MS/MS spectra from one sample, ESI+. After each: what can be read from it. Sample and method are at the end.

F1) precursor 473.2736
120.0832, 127
215.1280, 79
217.1315, 274
218.1363, 81
229.1540, 999 = C11H21N2O3+
230.1565, 147
245.1315, 89 = C19H17+
247.0482, 137
263.1353, 95 = C9H19N4O5+
360.1821, 104 = C20H26NO5+
Result: C25H37N4O5+; most likely C25H36N4O5 as [M+H]+. No structure assigned. This scan alone may not settle the call. Retention time: 169 s.
Ranked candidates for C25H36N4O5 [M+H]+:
  CCC(C)C(NC(=O)C1CCCN1C(=O)C(Cc1ccccc1)NC(=O)C1CCCN1)C(=O)O (in silico) (0.14)
  something else (0.86)

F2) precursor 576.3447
110.0710, 340 = C5H8N3+
116.0719, 188 = C5H10NO2+
120.0791, 153 = C8H10N+
183.1490, 999 = C10H19N2O+
211.1407, 541 = C6H19N4O4+
223.1543, 970
229.1526, 436 = C11H21N2O3+
251.1472, 614
326.2021, 439 = C11H28N5O6+
327.2072, 172
Result: Tentative composition C29H46N5O7+. This ion alone may not settle the call. Retention time: 169 s.

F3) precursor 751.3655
181.0938, 309 = C4H13N4O4+
197.1275, 292 = C10H17N2O2+
209.0936, 539
261.1216, 645
263.1387, 999 = C14H19N2O3+
326.1732, 611
461.2271, 347
489.2313, 769
490.2396, 302
751.3671, 254 = precursor
Result: Tentative composition C38H51N6O10+. This scan alone may not settle the call. Retention time: 171 s.
Ranked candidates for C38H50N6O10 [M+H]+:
  CC(C)C(NC(=O)C1CCCN1C(=O)C(N)Cc1ccc(O)cc1)C(=O)NC(CCC(=O)O)C(=O)N1CCCC1C(=O)NC(Cc1ccccc1)C(=O)O (0.42)
  something else (0.58)

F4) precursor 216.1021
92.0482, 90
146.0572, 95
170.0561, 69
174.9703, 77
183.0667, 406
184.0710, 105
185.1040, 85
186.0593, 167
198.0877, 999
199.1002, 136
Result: Tentative composition C13H14NO2+. This scan alone may not settle the call. Retention time: 175 s.

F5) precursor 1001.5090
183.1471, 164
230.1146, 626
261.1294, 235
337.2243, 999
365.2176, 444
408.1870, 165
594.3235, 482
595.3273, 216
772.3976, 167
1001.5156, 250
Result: Tentatively CCC(C)C(NC(=O)C1CCCN1C(=O)CNC(=O)C1CCCN1C(=O)C(Cc1ccccc1)NC(=O)C1CCCN1C(=O)C(N)Cc1ccc(O)cc1)C(=O)N1CCCC1C(=O)NC(CC(N)=O)C(=O)O or a related isomer (C50H68N10O12, [M+H]+). Retention time: 175 s.
Ranked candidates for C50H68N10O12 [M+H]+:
  CCC(C)C(NC(=O)C1CCCN1C(=O)CNC(=O)C1CCCN1C(=O)C(Cc1ccccc1)NC(=O)C1CCCN1C(=O)C(N)Cc1ccc(O)cc1)C(=O)N1CCCC1C(=O)NC(CC(N)=O)C(=O)O (0.30)
  something else (0.70)

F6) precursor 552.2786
169.1347, 159 = C9H17N2O+
183.1485, 275
211.1440, 488
229.1514, 655 = C9H22N2NaO3+
296.1322, 206
342.1392, 616
343.1542, 176
439.1986, 999
440.1993, 263
552.2740, 610 = precursor
Result: Tentative composition C27H39N5NaO6+. This ion alone may not settle the call. Retention time: 175 s.

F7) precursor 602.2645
167.0843, 164
197.1310, 86 = C15H17+
217.1356, 999
218.1352, 249
243.0813, 96
245.1273, 547
257.0933, 106
263.1403, 122
340.1331, 177
341.1412, 120
Result: C29H40N5O7S+; most likely C29H39N5O7S as [M+H]+. No structure assigned. This scan alone may not settle the call. Retention time: 179 s.
Ranked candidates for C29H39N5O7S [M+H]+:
  CSCCC(NC(=O)C1CCC(=O)N1)C(=O)N1CCCC1C(=O)NC(Cc1ccccc1)C(=O)N1CCCC1C(=O)O (in silico) (0.18)
  something else (0.82)

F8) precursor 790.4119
70.0641, 89 = C4H8N+
217.1341, 87 = C13H17N2O+
229.1550, 428 = C11H21N2O3+
233.1335, 147
261.1269, 275 = C19H17O+
286.1788, 230
383.2311, 999
384.2289, 166
530.2960, 115
790.4180, 273 = precursor
Result: Tentatively CCC(C)C(NC(=O)C1CCCN1C(=O)CNC(=O)C1CCCN1C(=O)C(Cc1ccccc1)NC(=O)C1CCCN1C(=O)C(N)Cc1ccc(O)cc1)C(=O)O or a related isomer (C41H55N7O9, [M+H]+). Retention time: 179 s.
Ranked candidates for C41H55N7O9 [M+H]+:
  CCC(C)C(NC(=O)C1CCCN1C(=O)CNC(=O)C1CCCN1C(=O)C(Cc1ccccc1)NC(=O)C1CCCN1C(=O)C(N)Cc1ccc(O)cc1)C(=O)O (0.66)
  CC(C)CC(NC(=O)C1CCCN1C(=O)CNC(=O)C1CCCN1C(=O)C(Cc1ccccc1)NC(=O)C1CCCN1C(=O)C(N)Cc1ccc(O)cc1)C(=O)O (in silico) (0.03)
  something else (0.31)

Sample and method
Organism or sample type: Pseudomonas aeruginosa
Mass spectrometer: microTOF LC
Preparation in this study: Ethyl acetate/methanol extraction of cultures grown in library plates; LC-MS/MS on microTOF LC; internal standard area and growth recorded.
Extract: ethyl acetate/methanol
Strain: PA14
Genotype: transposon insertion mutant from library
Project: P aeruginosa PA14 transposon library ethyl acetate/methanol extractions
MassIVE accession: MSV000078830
